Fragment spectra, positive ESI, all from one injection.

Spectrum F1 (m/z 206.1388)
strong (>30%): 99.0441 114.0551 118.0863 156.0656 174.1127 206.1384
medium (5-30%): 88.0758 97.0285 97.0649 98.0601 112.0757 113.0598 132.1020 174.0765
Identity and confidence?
The ion is C9H20NO4+. Eluted at 1.0 min.
Peak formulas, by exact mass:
- 88.0758 C4H10NO+
- 97.0285 C5H5O2+
- 97.0649 C6H9O+
- 98.0601 C5H8NO+
- 99.0441 C5H7O2+
- 112.0757 C6H10NO+
- 113.0598 C6H9O2+
- 118.0863 C5H12NO2+
- 132.1020 C6H14NO2+
- 174.1127 C8H16NO3+
- 206.1384 C9H20NO4+ precursor

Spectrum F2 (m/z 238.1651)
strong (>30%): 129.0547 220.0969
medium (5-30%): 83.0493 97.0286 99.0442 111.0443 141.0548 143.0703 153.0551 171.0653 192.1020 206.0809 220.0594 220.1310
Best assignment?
The ion is C10H24NO5+. This ion alone may not settle the call. Eluted at 1.4 min.

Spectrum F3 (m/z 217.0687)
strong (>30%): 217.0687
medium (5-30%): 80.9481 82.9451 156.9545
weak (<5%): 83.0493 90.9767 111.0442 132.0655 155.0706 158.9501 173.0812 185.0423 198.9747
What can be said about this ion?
Tentative composition C7H14NaO6+. A better scan would help confirm this. Eluted at 0.8 min.

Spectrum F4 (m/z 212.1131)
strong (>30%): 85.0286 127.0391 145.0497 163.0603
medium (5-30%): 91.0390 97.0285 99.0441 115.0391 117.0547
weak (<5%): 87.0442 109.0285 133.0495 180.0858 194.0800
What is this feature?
Tentatively Methyl beta-galactoside, COC1OC(CO)C(O)C(O)C1O or a related isomer (C7H14O6, [M+NH4]+). Likely class: Organooxygen compounds. Eluted at 0.9 min.
Peak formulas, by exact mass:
- 85.0286 C4H5O2+
- 91.0390 C3H7O3+
- 97.0285 C5H5O2+
- 99.0441 C5H7O2+
- 109.0285 C6H5O2+
- 115.0391 C5H7O3+
- 117.0547 C5H9O3+
- 127.0391 C6H7O3+
- 145.0497 C6H9O4+
- 163.0603 C6H11O5+
Ranked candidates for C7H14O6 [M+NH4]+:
- Methyl beta-galactoside, COC1OC(CO)C(O)C(O)C1O (0.50)
- 1-(5-hydroxy-4-methoxy-1,3-dioxan-2-yl)ethane-1,2-diol, COC1OC(C(O)CO)OCC1O (0.11)
- other (0.39)

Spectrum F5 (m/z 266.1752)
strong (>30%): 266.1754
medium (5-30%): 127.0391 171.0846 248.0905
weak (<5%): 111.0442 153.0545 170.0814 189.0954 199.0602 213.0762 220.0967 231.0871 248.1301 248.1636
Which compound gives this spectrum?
Tentative composition C15H24NO3+. Eluted at 1.5 min.

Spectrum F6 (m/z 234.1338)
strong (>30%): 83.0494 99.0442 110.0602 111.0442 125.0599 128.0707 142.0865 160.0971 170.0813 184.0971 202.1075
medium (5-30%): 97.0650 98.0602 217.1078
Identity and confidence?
Tentatively N-(4-hydroxy-2,5-dimethoxy-6-methyloxan-3-yl)acetamide, COC1OC(C)C(OC)C(O)C1NC(C)=O or a related isomer (C10H19NO5, [M+H]+). Eluted at 1.6 min.
Peak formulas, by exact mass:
- 83.0494 C5H7O+
- 97.0650 C6H9O+
- 98.0602 C5H8NO+
- 99.0442 C5H7O2+
- 110.0602 C6H8NO+
- 111.0442 C6H7O2+
- 125.0599 C7H9O2+
- 128.0707 C6H10NO2+
- 142.0865 C7H12NO2+
- 160.0971 C7H14NO3+
- 170.0813 C8H12NO3+
- 184.0971 C9H14NO3+
- 202.1075 C9H16NO4+
- 217.1078 C10H17O5+

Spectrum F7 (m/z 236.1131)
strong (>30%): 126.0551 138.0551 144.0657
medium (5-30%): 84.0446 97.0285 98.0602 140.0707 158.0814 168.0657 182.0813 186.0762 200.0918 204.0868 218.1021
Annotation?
[M+H]+ of C9H17NO6; probably Methyl 2-acetamido-2-deoxy-glucopyranoside, COC1OC(CO)C(O)C(O)C1NC(C)=O or a near isomer. Eluted at 0.8 min.
Peak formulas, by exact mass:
- 84.0446 C4H6NO+
- 97.0285 C5H5O2+
- 98.0602 C5H8NO+
- 126.0551 C6H8NO2+
- 138.0551 C7H8NO2+
- 140.0707 C7H10NO2+
- 144.0657 C6H10NO3+
- 158.0814 C7H12NO3+
- 168.0657 C8H10NO3+
- 182.0813 C9H12NO3+
- 186.0762 C8H12NO4+
- 200.0918 C9H14NO4+
- 204.0868 C8H14NO5+
- 218.1021 C9H16NO5+

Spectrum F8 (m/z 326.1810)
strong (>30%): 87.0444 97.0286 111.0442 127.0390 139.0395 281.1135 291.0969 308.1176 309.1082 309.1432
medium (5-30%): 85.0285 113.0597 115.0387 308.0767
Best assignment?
By mass alone: 139.0395 C7H7O3+, 115.0387 C5H7O3+, 113.0597 C6H9O2+, 111.0442 C6H7O2+, 97.0286 C5H5O2+, 87.0444 C4H7O2+, 85.0285 C4H5O2+. No confident formula. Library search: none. Eluted at 1.6 min.

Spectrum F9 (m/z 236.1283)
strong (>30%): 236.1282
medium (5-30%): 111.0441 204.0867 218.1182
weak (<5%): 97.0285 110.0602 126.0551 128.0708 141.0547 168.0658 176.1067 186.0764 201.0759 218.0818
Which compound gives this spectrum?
The ion is C13H18NO3+. Eluted at 1.0 min.
Peak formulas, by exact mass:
- 97.0285 C5H5O2+
- 110.0602 C6H8NO+
- 111.0441 C6H7O2+
- 126.0551 C6H8NO2+
- 128.0708 C6H10NO2+
- 141.0547 C7H9O3+
- 168.0658 C8H10NO3+
- 176.1067 C11H14NO+
- 218.1182 C13H16NO2+
- 236.1282 C13H18NO3+ precursor

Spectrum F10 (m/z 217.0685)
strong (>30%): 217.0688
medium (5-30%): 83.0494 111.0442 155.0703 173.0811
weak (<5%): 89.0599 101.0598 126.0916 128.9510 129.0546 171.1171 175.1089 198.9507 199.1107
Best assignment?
Ion C7H14NaO6+, likely [M+Na]+ of C7H14O6; structure open. Eluted at 0.9 min.

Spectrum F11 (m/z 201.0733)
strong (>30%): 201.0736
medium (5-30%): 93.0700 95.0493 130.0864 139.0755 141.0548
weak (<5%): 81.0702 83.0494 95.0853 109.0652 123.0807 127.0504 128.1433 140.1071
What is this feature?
By mass alone: 127.0504 C5H7N2O2+. No confident formula. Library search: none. Eluted at 1.2 min.

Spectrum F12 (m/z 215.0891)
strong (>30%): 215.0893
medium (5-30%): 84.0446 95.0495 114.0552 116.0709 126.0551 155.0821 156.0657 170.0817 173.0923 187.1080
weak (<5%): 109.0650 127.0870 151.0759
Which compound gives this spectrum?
Tentative composition C8H16NaO5+. A better scan would help confirm this. Eluted at 1.1 min.

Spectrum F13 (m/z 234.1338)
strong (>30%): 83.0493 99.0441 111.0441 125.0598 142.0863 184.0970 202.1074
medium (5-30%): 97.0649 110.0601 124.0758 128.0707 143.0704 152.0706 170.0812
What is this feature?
Tentatively N-(4-hydroxy-2,5-dimethoxy-6-methyloxan-3-yl)acetamide, COC1OC(C)C(OC)C(O)C1NC(C)=O or a related isomer (C10H19NO5, [M+H]+). Eluted at 1.5 min.
Peak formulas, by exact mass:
- 83.0493 C5H7O+
- 97.0649 C6H9O+
- 99.0441 C5H7O2+
- 110.0601 C6H8NO+
- 111.0441 C6H7O2+
- 124.0758 C7H10NO+
- 125.0598 C7H9O2+
- 128.0707 C6H10NO2+
- 142.0863 C7H12NO2+
- 143.0704 C7H11O3+
- 152.0706 C8H10NO2+
- 170.0812 C8H12NO3+
- 184.0970 C9H14NO3+
- 202.1074 C9H16NO4+

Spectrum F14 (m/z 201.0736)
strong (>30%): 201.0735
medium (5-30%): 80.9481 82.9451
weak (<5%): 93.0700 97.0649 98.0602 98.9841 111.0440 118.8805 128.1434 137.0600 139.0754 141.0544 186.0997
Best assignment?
Tentative composition C7H14NaO5+. A better scan would help confirm this. Eluted at 0.7 min.

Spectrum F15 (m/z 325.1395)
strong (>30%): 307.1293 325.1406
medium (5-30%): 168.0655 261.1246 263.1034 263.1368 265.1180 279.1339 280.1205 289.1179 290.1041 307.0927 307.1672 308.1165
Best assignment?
Ion C15H21N2O6+, likely [M+H]+ of C15H20N2O6; structure open. Eluted at 1.6 min.
Peak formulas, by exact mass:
- 168.0655 C8H10NO3+
- 263.1034 C13H15N2O4+
- 265.1180 C13H17N2O4+
- 279.1339 C14H19N2O4+
- 289.1179 C15H17N2O4+
- 307.1293 C15H19N2O5+
- 325.1406 C15H21N2O6+ precursor

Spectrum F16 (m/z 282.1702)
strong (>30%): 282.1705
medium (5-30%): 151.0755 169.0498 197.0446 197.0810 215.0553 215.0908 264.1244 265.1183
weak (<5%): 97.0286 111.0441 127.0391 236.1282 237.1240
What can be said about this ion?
Tentative composition C15H24NO4+. Eluted at 1.6 min.
Peak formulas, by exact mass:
- 97.0286 C5H5O2+
- 111.0441 C6H7O2+
- 127.0391 C6H7O3+
- 151.0755 C9H11O2+
- 169.0498 C8H9O4+
- 197.0810 C10H13O4+
- 236.1282 C13H18NO3+
- 282.1705 C15H24NO4+ precursor

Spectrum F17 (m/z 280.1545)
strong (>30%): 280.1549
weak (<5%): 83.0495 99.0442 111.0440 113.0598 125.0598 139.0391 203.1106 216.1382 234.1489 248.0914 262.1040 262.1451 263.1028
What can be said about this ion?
The ion is C15H22NO4+. Eluted at 1.4 min.
Peak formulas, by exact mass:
- 83.0495 C5H7O+
- 99.0442 C5H7O2+
- 111.0440 C6H7O2+
- 113.0598 C6H9O2+
- 125.0598 C7H9O2+
- 139.0391 C7H7O3+
- 216.1382 C14H18NO+
- 234.1489 C14H20NO2+
- 280.1549 C15H22NO4+ precursor

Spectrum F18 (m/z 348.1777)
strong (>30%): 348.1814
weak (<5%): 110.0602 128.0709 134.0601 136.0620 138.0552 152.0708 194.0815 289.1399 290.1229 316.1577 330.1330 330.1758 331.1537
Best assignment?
By mass alone: 152.0708 C8H10NO2+, 138.0552 C7H8NO2+, 136.0620 C5H6N5+, 128.0709 C6H10NO2+, 110.0602 C6H8NO+. No confident formula. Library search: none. Eluted at 0.7 min.

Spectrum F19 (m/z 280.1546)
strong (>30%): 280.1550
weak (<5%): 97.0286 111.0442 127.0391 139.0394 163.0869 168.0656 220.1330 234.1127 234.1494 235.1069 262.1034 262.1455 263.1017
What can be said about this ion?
Tentative composition C15H22NO4+. Eluted at 1.5 min.
Peak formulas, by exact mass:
- 97.0286 C5H5O2+
- 111.0442 C6H7O2+
- 127.0391 C6H7O3+
- 139.0394 C7H7O3+
- 168.0656 C8H10NO3+
- 220.1330 C13H18NO2+
- 234.1127 C13H16NO3+
- 234.1494 C14H20NO2+
- 280.1550 C15H22NO4+ precursor

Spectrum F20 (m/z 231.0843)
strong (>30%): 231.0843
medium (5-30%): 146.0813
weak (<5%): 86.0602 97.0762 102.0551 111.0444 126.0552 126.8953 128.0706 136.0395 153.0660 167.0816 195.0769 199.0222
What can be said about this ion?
Tentative composition C8H16NaO6+. Eluted at 0.8 min.

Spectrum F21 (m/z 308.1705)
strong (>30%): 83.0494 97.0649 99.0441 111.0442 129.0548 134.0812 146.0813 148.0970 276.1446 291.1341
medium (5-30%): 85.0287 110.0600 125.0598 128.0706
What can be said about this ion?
Tentative composition C13H26NO7+. The call may need more than this one scan. Eluted at 1.4 min.
Peak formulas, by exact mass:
- 83.0494 C5H7O+
- 85.0287 C4H5O2+
- 97.0649 C6H9O+
- 99.0441 C5H7O2+
- 111.0442 C6H7O2+
- 125.0598 C7H9O2+
- 129.0548 C6H9O3+
- 276.1446 C12H22NO6+

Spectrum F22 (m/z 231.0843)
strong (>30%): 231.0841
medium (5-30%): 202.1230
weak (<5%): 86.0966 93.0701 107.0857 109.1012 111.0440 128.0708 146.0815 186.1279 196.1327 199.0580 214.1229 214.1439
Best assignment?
Neutral losses: CH4O to 199.0580. By mass alone: 128.0708 C6H10NO2+, 111.0440 C6H7O2+, 107.0857 C8H11+, 93.0701 C7H9+. No confident formula. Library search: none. Eluted at 0.7 min.

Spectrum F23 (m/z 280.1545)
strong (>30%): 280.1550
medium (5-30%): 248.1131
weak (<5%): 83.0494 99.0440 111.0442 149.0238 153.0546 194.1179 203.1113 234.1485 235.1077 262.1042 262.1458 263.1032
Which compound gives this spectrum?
Tentative composition C15H22NO4+. Eluted at 1.3 min.
Peak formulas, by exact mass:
- 83.0494 C5H7O+
- 99.0440 C5H7O2+
- 111.0442 C6H7O2+
- 149.0238 C8H5O3+
- 153.0546 C8H9O3+
- 194.1179 C11H16NO2+
- 234.1485 C14H20NO2+
- 280.1550 C15H22NO4+ precursor

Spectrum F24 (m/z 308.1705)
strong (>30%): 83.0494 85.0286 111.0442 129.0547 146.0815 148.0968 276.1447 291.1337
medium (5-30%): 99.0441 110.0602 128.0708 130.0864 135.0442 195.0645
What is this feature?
Tentative composition C13H26NO7+. The call may need more than this one scan. Eluted at 1.1 min.
Peak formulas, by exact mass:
- 83.0494 C5H7O+
- 85.0286 C4H5O2+
- 99.0441 C5H7O2+
- 111.0442 C6H7O2+
- 129.0547 C6H9O3+
- 135.0442 C8H7O2+
- 195.0645 C10H11O4+
- 276.1447 C12H22NO6+

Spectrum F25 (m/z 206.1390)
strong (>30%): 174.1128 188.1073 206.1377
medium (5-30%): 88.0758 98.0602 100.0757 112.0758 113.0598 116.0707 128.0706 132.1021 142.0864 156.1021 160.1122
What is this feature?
Tentatively 4-(dimethylamino)-2-methoxy-6-methyloxane-3,5-diol, COC1OC(C)C(O)C(N(C)C)C1O or a related isomer (C9H19NO4, [M+H]+). Eluted at 0.7 min.
Peak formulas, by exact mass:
- 88.0758 C4H10NO+
- 98.0602 C5H8NO+
- 100.0757 C5H10NO+
- 112.0758 C6H10NO+
- 113.0598 C6H9O2+
- 116.0707 C5H10NO2+
- 128.0706 C6H10NO2+
- 132.1021 C6H14NO2+
- 142.0864 C7H12NO2+
- 156.1021 C8H14NO2+
- 174.1128 C8H16NO3+
- 206.1377 C9H20NO4+ precursor
Ranked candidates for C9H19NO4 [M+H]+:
- 4-(dimethylamino)-2-methoxy-6-methyloxane-3,5-diol, COC1OC(C)C(O)C(N(C)C)C1O (0.27)
- other (0.73)

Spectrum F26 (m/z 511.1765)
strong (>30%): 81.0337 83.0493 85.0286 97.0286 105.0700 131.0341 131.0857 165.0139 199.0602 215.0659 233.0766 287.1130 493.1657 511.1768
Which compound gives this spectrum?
Neutral losses: H2O to 493.1657. Ranked ion formulas (unconfirmed): C19H31N2O14+ (score 0.69, explains 100%); C21H36O10PS+ (score 0.11, explains 100%). Assuming C19H31N2O14+: peaks explained: 493.1657 C19H29N2O13+, 287.1130 C13H19O7+, 233.0766 C8H13N2O6+, 215.0659 C8H11N2O5+, 199.0602 C9H11O5+, 165.0139 C3H5N2O6+, 131.0857 C10H11+, 131.0341 C5H7O4+, 105.0700 C8H9+, 97.0286 C5H5O2+, 85.0286 C4H5O2+, 83.0493 C5H7O+, 81.0337 C5H5O+. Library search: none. Eluted at 1.4 min.

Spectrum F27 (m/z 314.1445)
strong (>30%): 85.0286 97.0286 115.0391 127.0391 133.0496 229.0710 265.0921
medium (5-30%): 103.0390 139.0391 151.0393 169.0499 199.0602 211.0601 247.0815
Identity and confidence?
Tentatively COC(=O)C1(OC)CC(O)C(O)C(C(O)C(O)CO)O1 or a related isomer (C11H20O9, [M+NH4]+). Eluted at 1.1 min.
Peak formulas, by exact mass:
- 85.0286 C4H5O2+
- 97.0286 C5H5O2+
- 103.0390 C4H7O3+
- 115.0391 C5H7O3+
- 127.0391 C6H7O3+
- 133.0496 C5H9O4+
- 139.0391 C7H7O3+
- 151.0393 C8H7O3+
- 169.0499 C8H9O4+
- 199.0602 C9H11O5+
- 211.0601 C10H11O5+
- 229.0710 C10H13O6+
- 247.0815 C10H15O7+
- 265.0921 C10H17O8+
Ranked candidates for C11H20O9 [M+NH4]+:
- COC(=O)C1(OC)CC(O)C(O)C(C(O)C(O)CO)O1 (0.20)
- other (0.80)

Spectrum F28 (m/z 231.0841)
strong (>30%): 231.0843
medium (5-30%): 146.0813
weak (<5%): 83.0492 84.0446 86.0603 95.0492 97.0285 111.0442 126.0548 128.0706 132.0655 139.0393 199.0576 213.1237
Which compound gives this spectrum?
Tentative composition C8H16NaO6+. Eluted at 0.9 min.

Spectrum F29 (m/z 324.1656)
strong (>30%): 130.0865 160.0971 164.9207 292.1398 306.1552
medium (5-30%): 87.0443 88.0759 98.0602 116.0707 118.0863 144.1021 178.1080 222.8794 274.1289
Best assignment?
Ion C13H26NO8+, likely [M+H]+ of C13H25NO8; structure open. Eluted at 0.8 min.
Peak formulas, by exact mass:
- 87.0443 C4H7O2+
- 88.0759 C4H10NO+
- 98.0602 C5H8NO+
- 116.0707 C5H10NO2+
- 118.0863 C5H12NO2+
- 130.0865 C6H12NO2+
- 144.1021 C7H14NO2+
- 160.0971 C7H14NO3+
- 178.1080 C7H16NO4+
- 274.1289 C12H20NO6+
- 292.1398 C12H22NO7+
- 306.1552 C13H24NO7+

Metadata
Source given for the study: Ocean Environmental Samples
MS platform: Q Exactive
Method: Q Exactive
Study: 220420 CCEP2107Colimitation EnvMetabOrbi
